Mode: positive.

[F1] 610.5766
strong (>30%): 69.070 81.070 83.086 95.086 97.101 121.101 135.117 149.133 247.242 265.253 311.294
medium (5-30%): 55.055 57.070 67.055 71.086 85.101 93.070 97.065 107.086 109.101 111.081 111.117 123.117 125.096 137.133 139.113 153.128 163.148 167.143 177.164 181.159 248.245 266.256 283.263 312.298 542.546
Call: Tentatively 2-[(Z)-octadec-9-enoyl]oxyethyl octadecanoate, CCCCCCCCC=CCCCCCCCC(=O)OCCOC(=O)CCCCCCCCCCCCCCCCC or a related isomer (C38H72O4, [M+NH4]+). Likely class: Fatty Acyls. RT 467 s.
Peak formulas, by exact mass: m/z 311.294 C20H39O2+ | m/z 283.263 C18H35O2+ | m/z 265.253 C18H33O+ | m/z 247.242 C18H31+ | m/z 181.159 C12H21O+ | m/z 177.164 C13H21+ | m/z 167.143 C11H19O+ | m/z 163.148 C12H19+ | m/z 153.128 C10H17O+ | m/z 149.133 C11H17+ | m/z 139.113 C9H15O+ | m/z 137.133 C10H17+ | m/z 135.117 C10H15+ | m/z 125.096 C8H13O+ | m/z 123.117 C9H15+ | m/z 121.101 C9H13+ | m/z 111.117 C8H15+ | m/z 111.081 C7H11O+ | m/z 109.101 C8H13+ | m/z 107.086 C8H11+ | m/z 97.101 C7H13+ | m/z 97.065 C6H9O+ | m/z 95.086 C7H11+ | m/z 93.070 C7H9+ | m/z 85.101 C6H13+ | m/z 83.086 C6H11+ | m/z 81.070 C6H9+ | m/z 71.086 C5H11+ | m/z 69.070 C5H9+ | m/z 67.055 C5H7+ | m/z 57.070 C4H9+ | m/z 55.055 C4H7+

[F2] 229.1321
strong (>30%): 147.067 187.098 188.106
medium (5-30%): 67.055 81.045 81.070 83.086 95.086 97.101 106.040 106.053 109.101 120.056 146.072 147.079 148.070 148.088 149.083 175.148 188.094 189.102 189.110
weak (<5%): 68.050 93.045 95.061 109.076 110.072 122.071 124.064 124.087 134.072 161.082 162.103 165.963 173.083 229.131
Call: Fragments with one fitting formula: 109.101 C8H13+, 97.101 C7H13+, 95.086 C7H11+, 83.086 C6H11+, 81.070 C6H9+, 81.045 C4H5N2+, 67.055 C5H7+. No formula scored well. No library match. RT 467 s.

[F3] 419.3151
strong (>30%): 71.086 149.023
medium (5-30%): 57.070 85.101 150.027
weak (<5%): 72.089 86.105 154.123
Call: Ranked ion formulas (unconfirmed): C26H43O4+ (60% of fragment height). If right, neutral C26H42O4, [M+H]+. Assuming C26H43O4+: fragment formulas: 149.023 C8H5O3+, 85.101 C6H13+, 71.086 C5H11+, 57.070 C4H9+. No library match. RT 469 s.

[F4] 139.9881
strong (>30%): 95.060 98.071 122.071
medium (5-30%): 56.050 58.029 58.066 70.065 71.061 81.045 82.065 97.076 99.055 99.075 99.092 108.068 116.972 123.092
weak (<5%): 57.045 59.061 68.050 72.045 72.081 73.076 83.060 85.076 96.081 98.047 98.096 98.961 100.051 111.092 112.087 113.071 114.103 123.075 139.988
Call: No formula scored well. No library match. RT 470 s.

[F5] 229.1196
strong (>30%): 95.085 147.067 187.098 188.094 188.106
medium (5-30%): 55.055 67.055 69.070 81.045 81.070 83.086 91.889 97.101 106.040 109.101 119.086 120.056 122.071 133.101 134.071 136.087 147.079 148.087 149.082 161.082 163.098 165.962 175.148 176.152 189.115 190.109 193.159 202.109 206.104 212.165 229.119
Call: Best ion formula, uncertain: C11H13N6+. The call may need more than this one scan. RT 472 s.
Peak formulas, by exact mass: m/z 229.119 precursor | m/z 202.109 C10H12N5+ (HCN lost) | m/z 189.115 C10H13N4+ (CN2 lost) | m/z 188.106 C10H12N4+• | m/z 188.094 C9H10N5+ (C2H3N lost) | m/z 187.098 C10H11N4+ (CH2N2 lost) | m/z 163.098 C8H11N4+ (C3H2N2 lost) | m/z 161.082 C8H9N4+ (C3H4N2 lost) | m/z 149.082 C7H9N4+ (C4H4N2 lost) | m/z 148.087 C8H10N3+ (C3H3N3 lost) | m/z 147.079 C8H9N3+• | m/z 147.067 C7H7N4+ (C4H6N2 lost) | m/z 136.087 C7H10N3+ (C4H3N3 lost) | m/z 134.071 C7H8N3+ (C4H5N3 lost) | m/z 122.071 C6H8N3+ | m/z 120.056 C6H6N3+ | m/z 106.040 C5H4N3+ | m/z 95.085 C7H11+ | m/z 81.070 C6H9+ | m/z 81.045 C4H5N2+ | m/z 69.070 C5H9+ | m/z 67.055 C5H7+ | m/z 55.055 C4H7+

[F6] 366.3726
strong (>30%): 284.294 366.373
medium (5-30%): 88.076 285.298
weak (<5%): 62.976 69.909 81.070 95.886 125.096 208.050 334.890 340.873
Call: Likely N-cyclohexyloctadecanamide, CCCCCCCCCCCCCCCCCC(=O)NC1CCCCC1 or a close isomer (C24H47NO, [M+H]+). RT 472 s.
Possible structures for C24H47NO [M+H]+ (probability): N-cyclohexyloctadecanamide, CCCCCCCCCCCCCCCCCC(=O)NC1CCCCC1 76% | other 24%
Peak formulas, by exact mass: m/z 366.373 precursor | m/z 284.294 C18H38NO+ (C6H10 lost) | m/z 125.096 C8H13O+ | m/z 88.076 C4H10NO+ | m/z 81.070 C6H9+

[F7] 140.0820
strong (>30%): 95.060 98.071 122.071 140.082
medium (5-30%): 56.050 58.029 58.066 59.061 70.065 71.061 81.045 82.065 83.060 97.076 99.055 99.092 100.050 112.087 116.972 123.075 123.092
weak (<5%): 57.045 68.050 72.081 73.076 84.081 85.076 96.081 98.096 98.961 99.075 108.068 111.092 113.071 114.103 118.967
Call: C6H10N3O+; most likely C6H9N3O as [M+H]+. No structure assigned. RT 477 s.
Peak formulas, by exact mass: m/z 140.082 precursor | m/z 122.071 C6H8N3+ (H2O lost) | m/z 112.087 C5H10N3+ (CO lost) | m/z 100.050 C3H6N3O+ (C3H4 lost) | m/z 99.055 C4H7N2O+ (C2H3N lost) | m/z 98.071 C4H8N3+ (C2H2O lost) | m/z 97.076 C5H9N2+ (HNCO lost) | m/z 95.060 C5H7N2+ (CH3NO lost) | m/z 83.060 C4H7N2+ (C2H3NO lost) | m/z 82.065 C5H8N+ (CH2N2O lost) | m/z 81.045 C4H5N2+ (C2H5NO lost) | m/z 71.061 C3H7N2+ (C3H3NO lost) | m/z 70.065 C4H8N+ (C2H2N2O lost) | m/z 59.061 C2H7N2+ (C4H3NO lost) | m/z 58.066 C3H8N+ (C3H2N2O lost) | m/z 58.029 C2H4NO+ (C4H6N2 lost) | m/z 57.045 C2H5N2+ (C4H5NO lost) | m/z 56.050 C3H6N+ (C3H4N2O lost)

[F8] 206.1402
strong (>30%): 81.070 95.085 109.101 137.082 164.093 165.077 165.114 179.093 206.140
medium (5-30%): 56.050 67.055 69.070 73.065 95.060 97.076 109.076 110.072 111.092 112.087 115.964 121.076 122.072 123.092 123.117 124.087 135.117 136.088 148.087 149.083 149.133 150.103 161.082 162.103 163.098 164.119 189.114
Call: Best ion formula, uncertain: C10H16N5+. RT 478 s.
Peak formulas, by exact mass: m/z 206.140 precursor | m/z 189.114 C10H13N4+ (NH3 lost) | m/z 165.114 C8H13N4+ (C2H3N lost) | m/z 164.119 C9H14N3+ (CH2N2 lost) | m/z 164.093 C7H10N5+ (C3H6 lost) | m/z 163.098 C8H11N4+ (C2H5N lost) | m/z 162.103 C9H12N3+ (CH4N2 lost) | m/z 161.082 C8H9N4+ (C2H7N lost) | m/z 150.103 C8H12N3+ (C2H4N2 lost) | m/z 149.083 C7H9N4+ (C3H7N lost) | m/z 148.087 C8H10N3+ (C2H6N2 lost) | m/z 137.082 C6H9N4+ (C4H7N lost) | m/z 136.088 C7H10N3+ (C3H6N2 lost) | m/z 124.087 C6H10N3+ (C4H6N2 lost) | m/z 123.092 C7H11N2+ (C3H5N3 lost) | m/z 122.072 C6H8N3+ (C4H8N2 lost) | m/z 121.076 C7H9N2+ (C3H7N3 lost) | m/z 112.087 C5H10N3+ (C5H6N2 lost) | m/z 111.092 C6H11N2+ (C4H5N3 lost) | m/z 110.072 C5H8N3+ (C5H8N2 lost) | m/z 109.076 C6H9N2+ (C4H7N3 lost) | m/z 97.076 C5H9N2+ | m/z 95.085 C7H11+ | m/z 95.060 C5H7N2+ | m/z 81.070 C6H9+ | m/z 69.070 C5H9+ | m/z 67.055 C5H7+ | m/z 56.050 C3H6N+

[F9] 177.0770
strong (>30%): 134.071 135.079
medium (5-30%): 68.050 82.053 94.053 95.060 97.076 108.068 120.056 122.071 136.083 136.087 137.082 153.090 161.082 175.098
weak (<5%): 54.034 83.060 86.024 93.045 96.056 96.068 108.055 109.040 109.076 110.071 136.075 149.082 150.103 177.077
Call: Best ion formula, uncertain: C8H9N4O+. RT 479 s.
Peak formulas, by exact mass: m/z 177.077 precursor | m/z 135.079 C7H9N3+• | m/z 134.071 C7H8N3+ (HNCO lost) | m/z 122.071 C6H8N3+ (C2HNO lost) | m/z 120.056 C6H6N3+ (C2H3NO lost) | m/z 110.071 C5H8N3+ (C3HNO lost) | m/z 95.060 C5H7N2+ (C3H2N2O lost) | m/z 94.053 C5H6N2+• | m/z 93.045 C5H5N2+ (C3H4N2O lost) | m/z 68.050 C4H6N+

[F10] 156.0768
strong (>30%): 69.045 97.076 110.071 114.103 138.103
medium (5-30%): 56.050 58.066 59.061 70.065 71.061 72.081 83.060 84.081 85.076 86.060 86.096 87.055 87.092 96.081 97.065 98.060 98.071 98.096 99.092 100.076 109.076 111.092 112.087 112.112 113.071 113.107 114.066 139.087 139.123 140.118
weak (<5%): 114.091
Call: [M+H]+ of C6H9N3O2; best candidate, uncertain: histidine, NC(Cc1c[nH]cn1)C(=O)O. RT 480 s.
Possible structures for C6H9N3O2 [M+H]+ (probability): histidine, NC(Cc1c[nH]cn1)C(=O)O 62% | other 38%
Peak formulas, by exact mass: m/z 114.066 C4H8N3O+ (C2H2O lost) | m/z 113.071 C5H9N2O+ (HNCO lost) | m/z 112.087 C5H10N3+ (CO2 lost) | m/z 110.071 C5H8N3+ (CH2O2 lost) | m/z 100.076 C5H10NO+ (CN2O lost) | m/z 98.071 C4H8N3+ (C2H2O2 lost) | m/z 98.060 C5H8NO+ (CH2N2O lost) | m/z 97.076 C5H9N2+ (CHNO2 lost) | m/z 87.055 C3H7N2O+ (C3H3NO lost) | m/z 86.060 C4H8NO+ (C2H2N2O lost) | m/z 85.076 C4H9N2+ (C2HNO2 lost) | m/z 84.081 C5H10N+ (CN2O2 lost) | m/z 83.060 C4H7N2+ (C2H3NO2 lost) | m/z 72.081 C4H10N+ (C2N2O2 lost) | m/z 71.061 C3H7N2+ (C3H3NO2 lost) | m/z 70.065 C4H8N+ (C2H2N2O2 lost) | m/z 69.045 C3H5N2+ (C3H5NO2 lost) | m/z 59.061 C2H7N2+ (C4H3NO2 lost) | m/z 58.066 C3H8N+ (C3H2N2O2 lost) | m/z 56.050 C3H6N+

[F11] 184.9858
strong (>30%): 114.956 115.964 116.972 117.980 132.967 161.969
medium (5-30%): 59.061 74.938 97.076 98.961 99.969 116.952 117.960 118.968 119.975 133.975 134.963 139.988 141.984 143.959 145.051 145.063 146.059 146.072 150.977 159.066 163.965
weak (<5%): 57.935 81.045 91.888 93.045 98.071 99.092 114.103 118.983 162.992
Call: Reads as inorganic or metal-containing ion. RT 481 s.

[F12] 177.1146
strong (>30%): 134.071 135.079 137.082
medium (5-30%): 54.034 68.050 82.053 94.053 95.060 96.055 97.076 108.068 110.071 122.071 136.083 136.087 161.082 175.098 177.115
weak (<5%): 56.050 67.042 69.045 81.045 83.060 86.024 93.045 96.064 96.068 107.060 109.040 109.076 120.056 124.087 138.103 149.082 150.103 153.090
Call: Fragments with one fitting formula: 161.082 C8H9N4+, 137.082 C6H9N4+, 136.087 C7H10N3+, 134.071 C7H8N3+, 122.071 C6H8N3+, 110.071 C5H8N3+, 97.076 C5H9N2+, 96.055 C4H6N3+, 95.060 C5H7N2+, 68.050 C4H6N+, 54.034 C3H4N+. No formula scored well. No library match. RT 482 s.

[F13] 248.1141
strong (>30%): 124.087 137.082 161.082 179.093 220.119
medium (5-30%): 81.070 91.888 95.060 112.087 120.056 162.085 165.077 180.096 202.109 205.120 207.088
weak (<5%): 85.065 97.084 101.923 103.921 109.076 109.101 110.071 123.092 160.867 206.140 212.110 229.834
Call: Best ion formula, uncertain: C11H14N5O2+. RT 482 s.
Peak formulas, by exact mass: m/z 220.119 C10H14N5O+ (CO lost) | m/z 207.088 C9H11N4O2+ (C2H3N lost) | m/z 202.109 C10H12N5+ (CH2O2 lost) | m/z 179.093 C8H11N4O+ (C3H3NO lost) | m/z 165.077 C7H9N4O+ (C4H5NO lost) | m/z 161.082 C8H9N4+ (C3H5NO2 lost) | m/z 137.082 C6H9N4+ | m/z 124.087 C6H10N3+ | m/z 120.056 C6H6N3+ | m/z 112.087 C5H10N3+ | m/z 110.071 C5H8N3+ | m/z 109.101 C8H13+ | m/z 95.060 C5H7N2+ | m/z 81.070 C6H9+

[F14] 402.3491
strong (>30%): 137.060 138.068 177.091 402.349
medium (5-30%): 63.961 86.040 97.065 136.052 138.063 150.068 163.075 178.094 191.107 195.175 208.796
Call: Fragments with one fitting formula: 137.060 C8H9O2+, 97.065 C6H9O+. Ranked ion formulas (unconfirmed): C23H49NO2P+ (73% of fragment height). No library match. RT 485 s.

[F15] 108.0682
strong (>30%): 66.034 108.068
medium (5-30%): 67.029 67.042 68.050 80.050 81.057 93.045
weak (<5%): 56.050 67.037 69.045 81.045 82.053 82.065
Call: Losses from the precursor: HCN to 81.057. Fragments with one fitting formula: 93.045 C5H5N2+, 80.050 C5H6N+, 68.050 C4H6N+, 67.029 C3H3N2+, 66.034 C4H4N+. No formula scored well. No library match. RT 487 s.

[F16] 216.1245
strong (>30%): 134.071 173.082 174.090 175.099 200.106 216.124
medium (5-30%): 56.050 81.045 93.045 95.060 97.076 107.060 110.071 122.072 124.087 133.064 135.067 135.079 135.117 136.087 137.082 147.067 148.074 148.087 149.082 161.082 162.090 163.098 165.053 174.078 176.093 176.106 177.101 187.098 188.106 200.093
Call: Best ion formula, uncertain: C11H14N5+. Another ion of the same compound would help confirm this. RT 487 s.
Peak formulas, by exact mass: m/z 216.124 precursor | m/z 200.106 C11H12N4+• | m/z 200.093 C10H10N5+ (CH4 lost) | m/z 188.106 C10H12N4+• | m/z 187.098 C10H11N4+ (CH3N lost) | m/z 176.106 C9H12N4+• | m/z 175.099 C9H11N4+ (C2H3N lost) | m/z 174.090 C9H10N4+• | m/z 174.078 C8H8N5+ (C3H6 lost) | m/z 173.082 C9H9N4+ (C2H5N lost) | m/z 163.098 C8H11N4+ (C3H3N lost) | m/z 161.082 C8H9N4+ (C3H5N lost) | m/z 149.082 C7H9N4+ (C4H5N lost) | m/z 148.087 C8H10N3+ (C3H4N2 lost) | m/z 147.067 C7H7N4+ (C4H7N lost) | m/z 137.082 C6H9N4+ (C5H5N lost) | m/z 136.087 C7H10N3+ (C4H4N2 lost) | m/z 135.079 C7H9N3+• | m/z 135.067 C6H7N4+ (C5H7N lost) | m/z 134.071 C7H8N3+ (C4H6N2 lost) | m/z 133.064 C7H7N3+• | m/z 124.087 C6H10N3+ (C5H4N2 lost) | m/z 122.072 C6H8N3+ (C5H6N2 lost) | m/z 110.071 C5H8N3+ | m/z 107.060 C6H7N2+ | m/z 97.076 C5H9N2+ | m/z 95.060 C5H7N2+ | m/z 93.045 C5H5N2+ | m/z 81.045 C4H5N2+ | m/z 56.050 C3H6N+

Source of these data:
Source: Homo sapiens
Instrument: Q Exactive
Method: positive mode, Q Exactive
Material: stool
Clinical group: schizophrenia
Project: Schizophrenia and aging study
Accession: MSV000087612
